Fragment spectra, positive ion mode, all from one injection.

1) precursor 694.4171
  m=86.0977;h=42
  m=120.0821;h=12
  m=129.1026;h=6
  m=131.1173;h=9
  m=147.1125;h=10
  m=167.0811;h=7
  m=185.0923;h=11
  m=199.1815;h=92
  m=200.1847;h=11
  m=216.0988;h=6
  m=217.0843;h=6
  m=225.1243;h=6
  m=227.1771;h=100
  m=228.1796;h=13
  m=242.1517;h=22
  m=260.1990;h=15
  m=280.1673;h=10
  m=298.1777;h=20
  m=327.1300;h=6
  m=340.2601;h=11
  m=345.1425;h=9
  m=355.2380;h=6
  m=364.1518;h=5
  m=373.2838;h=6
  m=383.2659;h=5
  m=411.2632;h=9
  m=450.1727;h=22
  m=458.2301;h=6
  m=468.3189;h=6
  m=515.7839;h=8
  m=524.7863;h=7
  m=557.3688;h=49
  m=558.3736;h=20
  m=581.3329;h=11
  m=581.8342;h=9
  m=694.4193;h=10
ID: Small ions: 147.1125 C6H15N2O2+, 120.0821 C8H10N+, 86.0977 C5H12N+. Often a marker: 86.0977 (leucine or isoleucine immonium); isomers are possible. RT 4.1 min.

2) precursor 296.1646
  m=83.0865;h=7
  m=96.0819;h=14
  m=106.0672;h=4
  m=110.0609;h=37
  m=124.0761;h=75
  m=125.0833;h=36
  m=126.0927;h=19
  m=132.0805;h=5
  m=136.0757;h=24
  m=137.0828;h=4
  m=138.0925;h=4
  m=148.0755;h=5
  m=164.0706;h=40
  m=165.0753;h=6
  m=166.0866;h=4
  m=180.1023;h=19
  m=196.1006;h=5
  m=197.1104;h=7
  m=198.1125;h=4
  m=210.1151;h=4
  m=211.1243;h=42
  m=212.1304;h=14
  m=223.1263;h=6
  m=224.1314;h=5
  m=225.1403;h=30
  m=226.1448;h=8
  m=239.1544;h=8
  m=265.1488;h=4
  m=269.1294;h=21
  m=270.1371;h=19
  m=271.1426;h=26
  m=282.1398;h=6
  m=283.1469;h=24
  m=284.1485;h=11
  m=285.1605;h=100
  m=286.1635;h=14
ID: Small ions: 132.0805 C9H10N+, 126.0927 C7H12NO+, 110.0609 C6H8NO+, 96.0819 C6H10N+, 83.0865 C6H11+. RT 4.1 min.

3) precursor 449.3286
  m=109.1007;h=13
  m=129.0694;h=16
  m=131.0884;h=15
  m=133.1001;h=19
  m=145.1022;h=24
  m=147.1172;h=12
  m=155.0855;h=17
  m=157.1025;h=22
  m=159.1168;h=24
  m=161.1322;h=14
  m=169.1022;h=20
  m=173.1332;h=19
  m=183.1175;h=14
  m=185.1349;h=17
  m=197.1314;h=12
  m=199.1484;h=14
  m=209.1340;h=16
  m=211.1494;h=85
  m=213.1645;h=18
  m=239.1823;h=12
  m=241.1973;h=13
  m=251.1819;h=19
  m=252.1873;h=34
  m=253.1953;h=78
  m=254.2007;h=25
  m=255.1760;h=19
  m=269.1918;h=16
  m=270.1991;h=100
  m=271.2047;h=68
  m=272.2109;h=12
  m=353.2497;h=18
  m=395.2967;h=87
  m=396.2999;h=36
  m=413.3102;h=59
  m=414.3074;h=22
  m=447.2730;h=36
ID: Precursor loses 3 H2O to 395.2967. Small ions: 173.1332 C13H17+, 169.1022 C13H13+, 159.1168 C12H15+, 157.1025 C12H13+, 155.0855 C12H11+, 147.1172 C11H15+, 145.1022 C11H13+. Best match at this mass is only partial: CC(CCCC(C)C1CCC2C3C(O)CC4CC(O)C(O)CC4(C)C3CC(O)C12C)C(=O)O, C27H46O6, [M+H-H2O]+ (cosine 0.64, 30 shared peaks). RT 4.5 min.

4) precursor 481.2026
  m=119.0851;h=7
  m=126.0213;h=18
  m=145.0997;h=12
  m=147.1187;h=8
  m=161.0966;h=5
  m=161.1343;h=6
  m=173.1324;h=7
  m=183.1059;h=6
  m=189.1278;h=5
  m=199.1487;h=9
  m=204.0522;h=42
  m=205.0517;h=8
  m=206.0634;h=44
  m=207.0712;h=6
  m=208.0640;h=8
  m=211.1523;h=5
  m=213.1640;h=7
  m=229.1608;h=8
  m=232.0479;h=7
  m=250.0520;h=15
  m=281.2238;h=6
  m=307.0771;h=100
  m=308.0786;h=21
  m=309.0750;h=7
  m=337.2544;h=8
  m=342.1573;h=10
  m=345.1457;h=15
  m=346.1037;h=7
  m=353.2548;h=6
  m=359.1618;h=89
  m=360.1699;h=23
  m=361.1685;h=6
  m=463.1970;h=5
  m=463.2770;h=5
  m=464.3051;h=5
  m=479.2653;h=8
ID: Ranked ion formulas (unconfirmed): C23H33N2O7S+ (score 0.08, explains 86%). RT 4.7 min.

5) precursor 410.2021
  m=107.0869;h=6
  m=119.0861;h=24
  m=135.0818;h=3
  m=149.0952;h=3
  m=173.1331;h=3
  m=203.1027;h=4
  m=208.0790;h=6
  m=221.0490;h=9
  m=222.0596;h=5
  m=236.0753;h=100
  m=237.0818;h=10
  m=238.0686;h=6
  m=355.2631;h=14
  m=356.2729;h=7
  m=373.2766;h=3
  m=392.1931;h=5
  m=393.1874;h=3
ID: Small ions: 119.0861 C9H11+, 107.0869 C8H11+. RT 5.8 min.

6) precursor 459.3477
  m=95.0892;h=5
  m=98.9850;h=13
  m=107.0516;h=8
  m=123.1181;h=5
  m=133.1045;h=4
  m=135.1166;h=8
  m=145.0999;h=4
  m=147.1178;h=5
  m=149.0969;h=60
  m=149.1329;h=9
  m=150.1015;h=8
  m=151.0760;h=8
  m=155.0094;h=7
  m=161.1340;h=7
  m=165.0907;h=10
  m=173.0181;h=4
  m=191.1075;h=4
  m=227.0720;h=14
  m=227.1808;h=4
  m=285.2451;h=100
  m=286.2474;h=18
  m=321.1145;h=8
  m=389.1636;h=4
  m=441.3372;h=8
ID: Tentative composition C29H47O4+. The call may need more than this one scan. Confidence 0.63. RT 5.9 min.
Fragment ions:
  441.3372 = C29H45O3+ (loss of H2O)
  285.2451 = C17H33O3+
  191.1075 = C12H15O2+
  165.0907 = C10H13O2+
  161.1340 = C12H17+
  151.0760 = C9H11O2+
  149.1329 = C11H17+
  149.0969 = C10H13O+
  147.1178 = C11H15+
  135.1166 = C10H15+
  123.1181 = C9H15+

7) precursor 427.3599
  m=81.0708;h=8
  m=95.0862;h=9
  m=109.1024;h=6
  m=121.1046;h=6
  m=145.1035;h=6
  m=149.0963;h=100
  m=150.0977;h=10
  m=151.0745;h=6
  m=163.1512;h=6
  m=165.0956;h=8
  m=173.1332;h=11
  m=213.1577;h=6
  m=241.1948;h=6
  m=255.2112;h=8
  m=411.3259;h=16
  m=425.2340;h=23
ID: Tentative composition C29H47O2+. Confidence 0.77. RT 6.3 min.
Structure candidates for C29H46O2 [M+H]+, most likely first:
  29% Cholesta-3,5-dien-3-ol acetate, CC(=O)OC1=CC2=CCC3C(CCC4(C)C(C(C)CCCC(C)C)CCC34)C2(C)CC1
  5% CC(C)=CCCC(C)=CCCC(C)=CCCC1(C)CCC2=C(C)C(O)C(C)C(C)=C2O1
  4% CC(C)=CCCC(C)=CCCC(C)=CCCC1(C)CCC2=C(O1)C(C)=C(C)C(O)C2C
  62% none of these
Fragment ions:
  411.3259 = C28H43O2+ (loss of CH4)
  255.2112 = C19H27+
  241.1948 = C18H25+
  173.1332 = C13H17+
  149.0963 = C10H13O+
  109.1024 = C8H13+
  95.0862 = C7H11+
  81.0708 = C6H9+

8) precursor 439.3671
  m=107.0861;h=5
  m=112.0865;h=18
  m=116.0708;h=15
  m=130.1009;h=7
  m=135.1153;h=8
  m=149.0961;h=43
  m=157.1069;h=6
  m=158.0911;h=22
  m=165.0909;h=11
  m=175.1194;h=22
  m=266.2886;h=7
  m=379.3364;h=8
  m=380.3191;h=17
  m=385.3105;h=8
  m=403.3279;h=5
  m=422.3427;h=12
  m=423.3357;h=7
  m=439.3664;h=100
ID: Tentatively the lipid FA 18:1 amide of arginine (C24H46N4O3, [M+H]+). Confidence 0.59. RT 6.5 min.
Fragment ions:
  439.3664 = C24H47N4O3+ (precursor)
  423.3357 = C23H43N4O3+ (loss of CH4)
  385.3105 = C24H39N3O+•
  380.3191 = C23H42NO3+ (loss of CH5N3)
  175.1194 = C6H15N4O2+
  165.0909 = C10H13O2+
  149.0961 = C10H13O+
  116.0708 = C5H10NO2+
  112.0865 = C5H10N3+
  107.0861 = C8H11+

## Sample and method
Source: Mus musculus
Mass spectrometer: impact
Method: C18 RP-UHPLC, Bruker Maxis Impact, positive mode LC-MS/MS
